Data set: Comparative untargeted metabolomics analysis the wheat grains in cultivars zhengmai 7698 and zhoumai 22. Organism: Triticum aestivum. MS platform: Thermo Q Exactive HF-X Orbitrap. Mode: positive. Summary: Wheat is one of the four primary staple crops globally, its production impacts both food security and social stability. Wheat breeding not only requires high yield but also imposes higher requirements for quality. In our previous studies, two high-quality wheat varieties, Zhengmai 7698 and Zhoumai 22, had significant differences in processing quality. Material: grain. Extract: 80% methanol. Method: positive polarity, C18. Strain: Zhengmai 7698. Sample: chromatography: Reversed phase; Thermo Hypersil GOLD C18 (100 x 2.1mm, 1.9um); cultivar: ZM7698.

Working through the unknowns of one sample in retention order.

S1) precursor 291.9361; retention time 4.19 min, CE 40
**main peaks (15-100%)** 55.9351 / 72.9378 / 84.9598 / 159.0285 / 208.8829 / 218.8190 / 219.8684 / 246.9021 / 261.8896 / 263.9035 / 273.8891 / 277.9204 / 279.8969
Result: Likely inorganic or metal-containing ion. Estimated probability 0.80. The spectrum may be mixed.

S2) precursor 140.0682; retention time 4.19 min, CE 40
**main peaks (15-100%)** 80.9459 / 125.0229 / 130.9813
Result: Ion formula probably C5H11NNaO2+. Possibly formed in the source. Much of the strong signal is not assigned to this ion. The spectrum may be mixed.

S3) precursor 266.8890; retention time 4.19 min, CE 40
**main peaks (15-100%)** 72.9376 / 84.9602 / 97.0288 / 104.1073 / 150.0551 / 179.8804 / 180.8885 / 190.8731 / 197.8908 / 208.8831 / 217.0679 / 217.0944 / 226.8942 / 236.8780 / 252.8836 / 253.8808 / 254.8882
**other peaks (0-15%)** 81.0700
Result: Likely inorganic or metal-containing ion. Estimated probability 0.80. The spectrum may be mixed.

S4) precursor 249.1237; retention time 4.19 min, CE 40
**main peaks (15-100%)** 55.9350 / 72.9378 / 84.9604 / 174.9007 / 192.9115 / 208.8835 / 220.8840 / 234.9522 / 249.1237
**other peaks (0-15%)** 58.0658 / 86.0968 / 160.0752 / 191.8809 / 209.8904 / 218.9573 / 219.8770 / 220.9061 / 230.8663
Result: Likely inorganic or metal-containing ion. Estimated probability 0.80. The spectrum may be mixed.

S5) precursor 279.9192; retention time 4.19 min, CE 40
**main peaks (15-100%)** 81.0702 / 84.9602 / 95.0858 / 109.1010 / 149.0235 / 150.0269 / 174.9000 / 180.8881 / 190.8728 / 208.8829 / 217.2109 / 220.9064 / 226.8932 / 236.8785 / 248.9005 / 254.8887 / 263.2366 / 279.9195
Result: No annotation. The spectrum may be mixed.

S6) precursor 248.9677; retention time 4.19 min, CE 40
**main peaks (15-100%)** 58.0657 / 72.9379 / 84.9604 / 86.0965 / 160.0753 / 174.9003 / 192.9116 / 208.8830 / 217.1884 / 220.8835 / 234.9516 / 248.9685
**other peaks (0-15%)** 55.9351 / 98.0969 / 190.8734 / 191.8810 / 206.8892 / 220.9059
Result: Likely inorganic or metal-containing ion. Estimated probability 0.80. The spectrum may be mixed.

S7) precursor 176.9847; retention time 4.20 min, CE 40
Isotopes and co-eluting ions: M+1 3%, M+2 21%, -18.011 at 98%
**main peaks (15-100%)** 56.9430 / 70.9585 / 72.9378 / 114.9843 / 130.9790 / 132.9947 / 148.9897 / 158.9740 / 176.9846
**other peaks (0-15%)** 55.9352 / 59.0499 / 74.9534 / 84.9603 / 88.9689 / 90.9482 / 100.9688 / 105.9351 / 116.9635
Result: Likely inorganic or metal-containing ion. Estimated probability 0.80.

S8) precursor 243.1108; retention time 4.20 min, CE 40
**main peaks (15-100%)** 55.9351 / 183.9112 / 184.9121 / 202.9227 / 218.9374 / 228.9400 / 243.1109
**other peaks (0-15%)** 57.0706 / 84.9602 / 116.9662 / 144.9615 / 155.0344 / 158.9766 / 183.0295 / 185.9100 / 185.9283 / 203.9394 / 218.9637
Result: The ion is C12H16N2NaO2+. This ion alone may not settle the call. The spectrum may be mixed.

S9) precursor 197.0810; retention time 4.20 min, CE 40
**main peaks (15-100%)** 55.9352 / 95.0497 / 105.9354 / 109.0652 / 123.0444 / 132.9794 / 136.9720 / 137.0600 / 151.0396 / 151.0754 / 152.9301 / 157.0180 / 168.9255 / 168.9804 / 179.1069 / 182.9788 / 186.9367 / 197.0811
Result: Mass differences fit C2H6O to 151.0396, C2H4O2 to 137.0600. Low-mass fragments fit 123.0444 C7H7O2+, 109.0652 C7H9O+, 95.0497 C6H7O+. The spectrum may be mixed.

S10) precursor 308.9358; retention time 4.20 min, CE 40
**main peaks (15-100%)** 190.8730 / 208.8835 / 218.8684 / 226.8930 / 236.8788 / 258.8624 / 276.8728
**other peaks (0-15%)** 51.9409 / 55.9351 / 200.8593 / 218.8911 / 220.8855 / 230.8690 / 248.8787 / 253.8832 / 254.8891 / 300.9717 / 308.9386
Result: Likely inorganic or metal-containing ion. Estimated probability 0.80. The spectrum may be mixed.

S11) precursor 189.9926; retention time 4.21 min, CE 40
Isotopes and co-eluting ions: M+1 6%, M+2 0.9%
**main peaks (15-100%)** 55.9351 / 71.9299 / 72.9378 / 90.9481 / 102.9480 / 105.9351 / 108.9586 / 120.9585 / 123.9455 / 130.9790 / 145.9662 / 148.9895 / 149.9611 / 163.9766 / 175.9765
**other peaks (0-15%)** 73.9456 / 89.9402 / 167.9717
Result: Likely inorganic or metal-containing ion. Estimated probability 0.80.

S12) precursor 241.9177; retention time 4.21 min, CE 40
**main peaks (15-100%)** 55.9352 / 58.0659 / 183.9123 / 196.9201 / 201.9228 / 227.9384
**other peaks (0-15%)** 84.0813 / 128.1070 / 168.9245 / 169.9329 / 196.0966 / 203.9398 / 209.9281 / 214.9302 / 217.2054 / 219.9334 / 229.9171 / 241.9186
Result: Reads as iron adduct ion (FeC3H6O7S+). Estimated probability 0.87. The spectrum may be mixed.

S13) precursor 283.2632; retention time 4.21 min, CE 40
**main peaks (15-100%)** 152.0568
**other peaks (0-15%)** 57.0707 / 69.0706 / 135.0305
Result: Ion formula probably C18H35O2+. A better scan would help confirm this. Much of the strong signal is not assigned to this ion. The spectrum may be mixed.

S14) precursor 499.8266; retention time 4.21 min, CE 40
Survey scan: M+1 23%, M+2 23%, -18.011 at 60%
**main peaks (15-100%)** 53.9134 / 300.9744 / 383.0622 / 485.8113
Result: Likely inorganic or metal-containing ion. Estimated probability 0.65.

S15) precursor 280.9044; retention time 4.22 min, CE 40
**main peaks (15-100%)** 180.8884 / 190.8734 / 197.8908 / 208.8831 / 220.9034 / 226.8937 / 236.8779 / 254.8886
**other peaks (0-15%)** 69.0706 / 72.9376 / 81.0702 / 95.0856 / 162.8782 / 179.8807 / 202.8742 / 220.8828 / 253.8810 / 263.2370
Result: Likely inorganic or metal-containing ion. Estimated probability 0.80. The spectrum may be mixed.

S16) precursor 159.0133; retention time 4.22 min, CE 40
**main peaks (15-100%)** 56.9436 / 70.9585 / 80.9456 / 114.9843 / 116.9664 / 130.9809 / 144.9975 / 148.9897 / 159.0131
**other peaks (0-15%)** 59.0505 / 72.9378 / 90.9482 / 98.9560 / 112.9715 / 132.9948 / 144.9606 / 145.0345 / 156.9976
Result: Likely inorganic or metal-containing ion. Estimated probability 0.80. The spectrum may be mixed.

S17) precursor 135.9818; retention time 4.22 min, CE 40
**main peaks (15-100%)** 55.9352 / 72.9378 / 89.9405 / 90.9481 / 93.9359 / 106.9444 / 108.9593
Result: Likely inorganic or metal-containing ion. Estimated probability 0.80. The spectrum may be mixed.

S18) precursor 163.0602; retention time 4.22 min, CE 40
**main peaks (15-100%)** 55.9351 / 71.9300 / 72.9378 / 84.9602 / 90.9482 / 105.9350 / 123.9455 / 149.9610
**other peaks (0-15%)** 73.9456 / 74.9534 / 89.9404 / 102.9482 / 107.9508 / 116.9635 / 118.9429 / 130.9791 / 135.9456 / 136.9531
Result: Likely inorganic or metal-containing ion. Estimated probability 0.80. The spectrum may be mixed.

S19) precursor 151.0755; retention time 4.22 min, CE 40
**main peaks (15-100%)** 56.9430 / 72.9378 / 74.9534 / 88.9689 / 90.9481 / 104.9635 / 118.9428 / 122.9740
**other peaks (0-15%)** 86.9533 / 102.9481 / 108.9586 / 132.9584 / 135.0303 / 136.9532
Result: Likely inorganic or metal-containing ion. Estimated probability 0.80. The spectrum may be mixed.

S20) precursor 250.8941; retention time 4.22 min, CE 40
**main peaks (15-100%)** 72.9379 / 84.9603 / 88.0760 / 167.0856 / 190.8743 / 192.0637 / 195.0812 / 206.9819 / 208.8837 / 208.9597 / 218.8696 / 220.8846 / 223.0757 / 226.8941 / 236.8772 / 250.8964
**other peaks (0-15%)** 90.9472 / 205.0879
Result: Likely inorganic or metal-containing ion. Estimated probability 0.80. The spectrum may be mixed.

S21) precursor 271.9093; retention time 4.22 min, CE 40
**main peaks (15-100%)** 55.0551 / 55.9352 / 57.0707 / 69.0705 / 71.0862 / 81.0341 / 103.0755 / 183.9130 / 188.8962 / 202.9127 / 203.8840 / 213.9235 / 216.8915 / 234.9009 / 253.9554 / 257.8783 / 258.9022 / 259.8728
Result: Likely inorganic or metal-containing ion. Estimated probability 0.80. The spectrum may be mixed.

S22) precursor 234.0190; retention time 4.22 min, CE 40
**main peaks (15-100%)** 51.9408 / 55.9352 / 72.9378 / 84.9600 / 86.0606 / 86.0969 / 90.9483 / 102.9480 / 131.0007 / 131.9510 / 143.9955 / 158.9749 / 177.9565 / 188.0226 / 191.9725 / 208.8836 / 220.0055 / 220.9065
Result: Likely inorganic or metal-containing ion. Estimated probability 0.80. The spectrum may be mixed.

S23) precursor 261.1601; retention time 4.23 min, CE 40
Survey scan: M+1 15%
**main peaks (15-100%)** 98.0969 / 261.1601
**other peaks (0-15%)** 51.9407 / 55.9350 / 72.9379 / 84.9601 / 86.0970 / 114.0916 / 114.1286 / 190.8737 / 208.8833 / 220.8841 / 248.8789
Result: Low-mass fragments fit 114.0916 C6H12NO+, 98.0969 C6H12N+, 86.0970 C5H12N+. Candidate ion formulas, none certain: C15H21N2O2+ (48% of fragment height).

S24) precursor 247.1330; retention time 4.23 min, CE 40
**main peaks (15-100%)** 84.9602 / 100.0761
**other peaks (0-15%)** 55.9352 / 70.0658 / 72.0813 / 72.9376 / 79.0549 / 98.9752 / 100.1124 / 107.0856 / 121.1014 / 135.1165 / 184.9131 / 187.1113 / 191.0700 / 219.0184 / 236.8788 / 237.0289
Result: Ion formula probably C15H19O3+. This spectrum alone may not be enough to confirm it. The spectrum may be mixed.

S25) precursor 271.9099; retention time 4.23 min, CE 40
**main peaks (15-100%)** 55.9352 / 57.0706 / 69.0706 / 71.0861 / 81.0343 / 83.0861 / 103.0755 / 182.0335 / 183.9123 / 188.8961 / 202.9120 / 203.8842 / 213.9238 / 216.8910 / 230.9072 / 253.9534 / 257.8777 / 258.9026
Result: Likely inorganic or metal-containing ion. Estimated probability 0.80. The spectrum may be mixed.
